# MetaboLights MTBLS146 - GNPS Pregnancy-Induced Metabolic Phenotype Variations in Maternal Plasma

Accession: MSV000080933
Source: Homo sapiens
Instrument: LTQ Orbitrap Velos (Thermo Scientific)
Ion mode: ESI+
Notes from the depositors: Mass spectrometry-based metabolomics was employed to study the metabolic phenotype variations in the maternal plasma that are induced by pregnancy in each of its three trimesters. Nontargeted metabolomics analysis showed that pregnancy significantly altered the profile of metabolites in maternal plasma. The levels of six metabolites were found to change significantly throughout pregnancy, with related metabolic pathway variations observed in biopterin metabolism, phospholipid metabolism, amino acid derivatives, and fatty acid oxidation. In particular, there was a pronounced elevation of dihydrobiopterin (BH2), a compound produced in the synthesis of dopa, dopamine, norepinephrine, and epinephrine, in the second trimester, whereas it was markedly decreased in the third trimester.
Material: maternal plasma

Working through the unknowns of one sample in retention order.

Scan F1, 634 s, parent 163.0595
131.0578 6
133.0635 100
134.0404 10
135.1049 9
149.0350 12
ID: Best ion formula, uncertain: C6H11O5+. This scan alone may not settle the call. Much of the strong signal is not assigned to this ion.

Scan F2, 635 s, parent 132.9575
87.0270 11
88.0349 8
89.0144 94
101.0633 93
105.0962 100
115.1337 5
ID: Likely inorganic or metal-containing ion. This scan alone may not settle the call. (p = 0.72)

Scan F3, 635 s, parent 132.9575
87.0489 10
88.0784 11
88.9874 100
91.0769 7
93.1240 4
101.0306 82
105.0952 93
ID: Likely inorganic or metal-containing ion. This scan alone may not settle the call. (p = 0.77)

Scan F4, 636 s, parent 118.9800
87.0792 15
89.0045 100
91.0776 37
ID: Likely inorganic or metal-containing ion. This scan alone may not settle the call. (p = 0.78)

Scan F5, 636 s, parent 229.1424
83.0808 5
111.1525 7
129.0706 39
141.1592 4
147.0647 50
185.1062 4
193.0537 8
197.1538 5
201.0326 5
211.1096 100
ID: The ion is C12H21O4+. This scan alone may not settle the call. Much of the strong signal is not assigned to this ion.

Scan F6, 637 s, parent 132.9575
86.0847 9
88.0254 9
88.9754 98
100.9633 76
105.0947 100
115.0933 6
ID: Likely inorganic or metal-containing ion. This scan alone may not settle the call. (p = 0.73)

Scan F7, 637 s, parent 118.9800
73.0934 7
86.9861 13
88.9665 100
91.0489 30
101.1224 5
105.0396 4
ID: Likely inorganic or metal-containing ion. This scan alone may not settle the call. (p = 0.78)

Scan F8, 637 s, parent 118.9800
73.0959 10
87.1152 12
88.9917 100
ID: Likely inorganic or metal-containing ion. This scan alone may not settle the call. (p = 0.78)

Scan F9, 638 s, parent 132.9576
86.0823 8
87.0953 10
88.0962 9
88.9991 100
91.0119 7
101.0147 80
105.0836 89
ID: Likely inorganic or metal-containing ion. This scan alone may not settle the call. (p = 0.71)

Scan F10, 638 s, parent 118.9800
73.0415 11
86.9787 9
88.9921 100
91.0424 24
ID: Likely inorganic or metal-containing ion. This scan alone may not settle the call. (p = 0.78)

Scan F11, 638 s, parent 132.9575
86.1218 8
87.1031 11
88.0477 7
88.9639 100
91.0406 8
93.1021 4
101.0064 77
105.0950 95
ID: Likely inorganic or metal-containing ion. This scan alone may not settle the call. (p = 0.75)

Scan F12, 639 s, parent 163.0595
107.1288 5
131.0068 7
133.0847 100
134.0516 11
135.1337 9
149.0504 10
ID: Best ion formula, uncertain: C6H11O5+. This scan alone may not settle the call. Much of the strong signal is not assigned to this ion.

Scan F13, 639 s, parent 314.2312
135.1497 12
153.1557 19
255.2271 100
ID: Best ion formula, uncertain: C17H32NO4+. This scan alone may not settle the call. Much of the strong signal is not assigned to this ion.

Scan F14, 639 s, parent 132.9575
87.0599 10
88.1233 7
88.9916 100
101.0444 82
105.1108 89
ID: Likely inorganic or metal-containing ion. This scan alone may not settle the call. (p = 0.70)

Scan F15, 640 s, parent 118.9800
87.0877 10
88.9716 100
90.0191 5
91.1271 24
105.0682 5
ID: Likely inorganic or metal-containing ion. This scan alone may not settle the call. (p = 0.78)

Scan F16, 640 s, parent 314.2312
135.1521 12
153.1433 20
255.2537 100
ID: Best ion formula, uncertain: C17H32NO4+. This scan alone may not settle the call. Much of the strong signal is not assigned to this ion.

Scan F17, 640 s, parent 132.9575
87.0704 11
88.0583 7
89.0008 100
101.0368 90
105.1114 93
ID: Likely inorganic or metal-containing ion. This scan alone may not settle the call. (p = 0.65)

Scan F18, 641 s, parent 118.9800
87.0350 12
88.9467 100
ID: Likely inorganic or metal-containing ion. This scan alone may not settle the call. (p = 0.78)

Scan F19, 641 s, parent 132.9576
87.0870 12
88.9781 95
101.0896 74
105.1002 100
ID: Likely inorganic or metal-containing ion. This scan alone may not settle the call. (p = 0.75)

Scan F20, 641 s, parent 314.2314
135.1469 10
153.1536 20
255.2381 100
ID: Best ion formula, uncertain: C17H32NO4+. This scan alone may not settle the call. Much of the strong signal is not assigned to this ion.

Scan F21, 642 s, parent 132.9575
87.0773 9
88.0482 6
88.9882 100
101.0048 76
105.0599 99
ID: Likely inorganic or metal-containing ion. This scan alone may not settle the call. (p = 0.67)

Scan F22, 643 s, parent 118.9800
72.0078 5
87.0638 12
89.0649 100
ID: Likely inorganic or metal-containing ion. This scan alone may not settle the call. (p = 0.78)

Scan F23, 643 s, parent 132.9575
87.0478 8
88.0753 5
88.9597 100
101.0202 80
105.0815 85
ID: Likely inorganic or metal-containing ion. This scan alone may not settle the call. (p = 0.70)

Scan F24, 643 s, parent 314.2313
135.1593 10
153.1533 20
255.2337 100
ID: Best ion formula, uncertain: C17H32NO4+. This scan alone may not settle the call. (p = 0.71).
Assigned peaks: 255.2337 C16H31O2+ (loss of CHNO2)

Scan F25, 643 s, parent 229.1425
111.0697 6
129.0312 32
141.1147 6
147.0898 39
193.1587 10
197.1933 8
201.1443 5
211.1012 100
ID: Best ion formula, uncertain: C12H21O4+. This scan alone may not settle the call. Much of the strong signal is not assigned to this ion.

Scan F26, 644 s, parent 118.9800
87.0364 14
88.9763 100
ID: Likely inorganic or metal-containing ion. This scan alone may not settle the call. (p = 0.78)

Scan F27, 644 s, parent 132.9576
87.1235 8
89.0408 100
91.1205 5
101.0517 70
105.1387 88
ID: Likely inorganic or metal-containing ion. This scan alone may not settle the call. (p = 0.72)

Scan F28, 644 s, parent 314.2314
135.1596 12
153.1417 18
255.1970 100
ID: Best ion formula, uncertain: C17H32NO4+. This scan alone may not settle the call. (p = 0.67).
Assigned peaks: 255.1970 C15H27O3+ (loss of C2H5NO)

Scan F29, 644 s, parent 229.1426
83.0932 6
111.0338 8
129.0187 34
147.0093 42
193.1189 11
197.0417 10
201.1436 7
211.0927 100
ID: Best ion formula, uncertain: C12H21O4+. This scan alone may not settle the call. Much of the strong signal is not assigned to this ion.
